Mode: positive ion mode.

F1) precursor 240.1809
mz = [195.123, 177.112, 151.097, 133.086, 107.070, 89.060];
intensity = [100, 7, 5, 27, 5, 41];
ion = ["C8H19O5+ (loss of C2H7N)", "C8H17O4+ (loss of C2H9NO)", "C6H15O4+ (loss of C4H11NO)", "", "C4H11O3+ (loss of C6H15NO2)", "C4H9O2+ (loss of C6H17NO3)"]
Annotation: [M+NH4]+ of C10H22O5, probably 3,6,9,12-Tetraoxatetradecan-1-ol, CCOCCOCCOCCOCCO. Estimated probability 0.73. Eluted at 1.8 min.
Candidates for C10H22O5 [M+NH4]+, with the chance of each: 3,6,9,12-Tetraoxatetradecan-1-ol, CCOCCOCCOCCOCCO (73%) | other (27%)

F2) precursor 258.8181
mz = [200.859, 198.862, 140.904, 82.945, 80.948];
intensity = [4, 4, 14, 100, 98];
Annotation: Likely inorganic or metal-containing ion. Estimated probability 0.80. Eluted at 0.7 min.

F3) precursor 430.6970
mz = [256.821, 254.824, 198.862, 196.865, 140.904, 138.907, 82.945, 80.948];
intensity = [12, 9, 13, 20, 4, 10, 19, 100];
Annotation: Likely inorganic or metal-containing ion. Estimated probability 0.80. Eluted at 0.7 min.

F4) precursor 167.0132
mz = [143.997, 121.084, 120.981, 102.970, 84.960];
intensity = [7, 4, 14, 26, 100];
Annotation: Likely inorganic or metal-containing ion. Estimated probability 0.80. Eluted at 1.5 min.

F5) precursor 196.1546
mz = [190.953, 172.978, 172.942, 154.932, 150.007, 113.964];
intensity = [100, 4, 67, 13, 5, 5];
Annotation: Likely inorganic or metal-containing ion. Estimated probability 0.80. Eluted at 1.1 min.

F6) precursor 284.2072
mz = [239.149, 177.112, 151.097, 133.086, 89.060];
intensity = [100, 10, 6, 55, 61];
ion = ["C10H23O6+ (loss of C2H7N)", "", "C6H15O4+ (loss of C6H15NO2)", "C6H13O3+ (loss of C6H17NO3)", "C4H9O2+ (loss of C8H21NO4)"]
Annotation: Tentatively 3,6,9,12,15-Pentaoxaheptadecan-1-ol, CCOCCOCCOCCOCCOCCO (C12H26O6, [M+NH4]+). Estimated probability 0.55. Eluted at 2.4 min.
Candidates for C12H26O6 [M+NH4]+, with the chance of each: 3,6,9,12,15-Pentaoxaheptadecan-1-ol, CCOCCOCCOCCOCCOCCO (55%) | other (45%)

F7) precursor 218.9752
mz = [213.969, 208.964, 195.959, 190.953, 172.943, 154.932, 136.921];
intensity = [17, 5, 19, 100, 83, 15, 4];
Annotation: Likely inorganic or metal-containing ion. Estimated probability 0.80. Eluted at 1.1 min.

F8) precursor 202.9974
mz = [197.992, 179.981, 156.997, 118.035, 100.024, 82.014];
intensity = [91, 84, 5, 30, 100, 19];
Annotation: Likely magnesium adduct ion: MgC4H7N2O4S+. Estimated probability 0.50. Eluted at 0.8 min.

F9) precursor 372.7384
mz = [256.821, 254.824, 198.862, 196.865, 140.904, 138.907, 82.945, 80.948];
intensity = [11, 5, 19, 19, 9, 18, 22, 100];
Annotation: Likely inorganic or metal-containing ion. Estimated probability 0.80. Eluted at 0.7 min.

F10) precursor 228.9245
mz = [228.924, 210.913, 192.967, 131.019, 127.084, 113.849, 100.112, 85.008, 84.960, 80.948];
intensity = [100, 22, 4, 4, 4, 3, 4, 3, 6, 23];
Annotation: Likely inorganic or metal-containing ion. This scan alone may not settle the call. Estimated probability 0.78. Eluted at 0.8 min.

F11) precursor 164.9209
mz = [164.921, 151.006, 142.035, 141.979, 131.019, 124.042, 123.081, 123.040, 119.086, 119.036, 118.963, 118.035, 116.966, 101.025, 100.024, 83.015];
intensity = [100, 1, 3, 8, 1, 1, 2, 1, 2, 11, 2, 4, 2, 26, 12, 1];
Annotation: No confident formula. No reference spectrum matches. Eluted at 1.2 min.

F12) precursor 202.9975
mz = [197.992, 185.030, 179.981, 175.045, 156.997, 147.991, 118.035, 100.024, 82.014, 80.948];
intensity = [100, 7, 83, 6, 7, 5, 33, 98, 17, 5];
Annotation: Likely magnesium adduct ion: MgC4H7N2O4S+. Estimated probability 0.50. Eluted at 1.2 min.

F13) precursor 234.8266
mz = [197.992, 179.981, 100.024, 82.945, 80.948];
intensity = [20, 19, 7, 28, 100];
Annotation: Likely inorganic or metal-containing ion. This scan alone may not settle the call. Estimated probability 0.78. Eluted at 0.7 min.

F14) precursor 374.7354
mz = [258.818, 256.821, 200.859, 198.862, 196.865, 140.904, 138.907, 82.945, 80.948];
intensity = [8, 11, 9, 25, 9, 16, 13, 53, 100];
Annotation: Likely inorganic or metal-containing ion. Estimated probability 0.80. Eluted at 0.7 min.

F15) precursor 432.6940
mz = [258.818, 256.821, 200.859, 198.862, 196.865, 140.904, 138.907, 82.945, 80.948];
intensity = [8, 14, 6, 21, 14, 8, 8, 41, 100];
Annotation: Likely inorganic or metal-containing ion. Estimated probability 0.80. Eluted at 0.7 min.

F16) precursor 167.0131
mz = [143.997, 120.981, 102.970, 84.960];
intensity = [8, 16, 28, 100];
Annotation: Likely inorganic or metal-containing ion. Estimated probability 0.80. Eluted at 2.2 min.

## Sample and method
Source given for the study: Coral
MS platform: Q Exactive
Study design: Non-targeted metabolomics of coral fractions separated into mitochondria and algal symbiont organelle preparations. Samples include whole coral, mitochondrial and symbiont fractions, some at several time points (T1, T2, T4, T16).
Data set: Coral Organelles
Tags: Coral, non-targted metabolomics
Repository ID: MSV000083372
